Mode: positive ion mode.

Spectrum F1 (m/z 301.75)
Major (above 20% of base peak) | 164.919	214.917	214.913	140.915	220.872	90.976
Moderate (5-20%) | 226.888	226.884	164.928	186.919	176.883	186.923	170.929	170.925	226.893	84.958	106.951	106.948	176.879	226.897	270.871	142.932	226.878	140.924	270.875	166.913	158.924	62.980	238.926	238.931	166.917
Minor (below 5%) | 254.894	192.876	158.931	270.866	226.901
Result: Likely inorganic or metal-containing ion. Estimated probability 0.80. RT 1.6 min.

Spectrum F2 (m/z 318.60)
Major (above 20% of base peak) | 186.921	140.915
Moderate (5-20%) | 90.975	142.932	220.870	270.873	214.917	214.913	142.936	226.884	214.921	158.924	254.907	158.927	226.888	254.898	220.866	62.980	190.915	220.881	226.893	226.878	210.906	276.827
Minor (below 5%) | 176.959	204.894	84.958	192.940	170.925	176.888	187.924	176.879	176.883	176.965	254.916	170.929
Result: Likely inorganic or metal-containing ion. Estimated probability 0.80. RT 1.6 min.

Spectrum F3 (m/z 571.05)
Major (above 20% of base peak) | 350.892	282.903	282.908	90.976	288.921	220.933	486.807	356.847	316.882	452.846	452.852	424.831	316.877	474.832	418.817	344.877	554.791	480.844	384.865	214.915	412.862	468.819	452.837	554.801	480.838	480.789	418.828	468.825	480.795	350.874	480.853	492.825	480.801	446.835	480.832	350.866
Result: Likely inorganic or metal-containing ion. Estimated probability 0.80. RT 1.6 min.

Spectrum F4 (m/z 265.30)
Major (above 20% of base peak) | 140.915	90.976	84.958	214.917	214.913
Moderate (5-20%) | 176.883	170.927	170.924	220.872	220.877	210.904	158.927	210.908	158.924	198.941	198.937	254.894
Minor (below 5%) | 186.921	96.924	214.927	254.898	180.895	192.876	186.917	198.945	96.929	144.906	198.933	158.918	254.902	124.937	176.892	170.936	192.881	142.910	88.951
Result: Likely inorganic or metal-containing ion. Estimated probability 0.80. RT 1.6 min.

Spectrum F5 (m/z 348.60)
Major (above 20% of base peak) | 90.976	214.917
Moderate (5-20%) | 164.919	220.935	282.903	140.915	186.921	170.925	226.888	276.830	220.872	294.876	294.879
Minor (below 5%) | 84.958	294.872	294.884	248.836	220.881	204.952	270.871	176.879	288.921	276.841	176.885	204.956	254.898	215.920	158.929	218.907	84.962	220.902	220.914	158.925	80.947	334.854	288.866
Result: Likely inorganic or metal-containing ion. Estimated probability 0.80. RT 1.6 min.

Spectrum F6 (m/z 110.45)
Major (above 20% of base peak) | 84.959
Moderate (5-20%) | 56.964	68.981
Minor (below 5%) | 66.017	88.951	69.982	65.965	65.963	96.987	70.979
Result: Likely inorganic or metal-containing ion. Estimated probability 0.80. RT 1.6 min.

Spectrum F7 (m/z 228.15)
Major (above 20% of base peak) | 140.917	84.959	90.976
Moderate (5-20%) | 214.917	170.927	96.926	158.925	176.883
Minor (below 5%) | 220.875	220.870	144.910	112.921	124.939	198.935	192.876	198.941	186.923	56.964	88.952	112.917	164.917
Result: Likely inorganic or metal-containing ion. Estimated probability 0.80. RT 1.6 min.

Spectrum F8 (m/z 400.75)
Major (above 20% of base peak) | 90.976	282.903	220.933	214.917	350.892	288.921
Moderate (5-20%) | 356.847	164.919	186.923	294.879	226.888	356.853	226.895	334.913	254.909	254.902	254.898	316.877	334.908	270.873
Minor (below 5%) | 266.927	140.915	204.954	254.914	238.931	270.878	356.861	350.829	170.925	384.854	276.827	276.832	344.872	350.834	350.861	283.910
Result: Likely inorganic or metal-containing ion. Estimated probability 0.80. RT 1.6 min.

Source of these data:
Source given for the study: Water
Study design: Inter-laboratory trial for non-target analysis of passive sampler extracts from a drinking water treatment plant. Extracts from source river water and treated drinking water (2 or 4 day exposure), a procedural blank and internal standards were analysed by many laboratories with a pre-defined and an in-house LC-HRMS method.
Material: drinking water passive sampler extract
Method: in-house method, reversed-phase LC-HRMS
Repository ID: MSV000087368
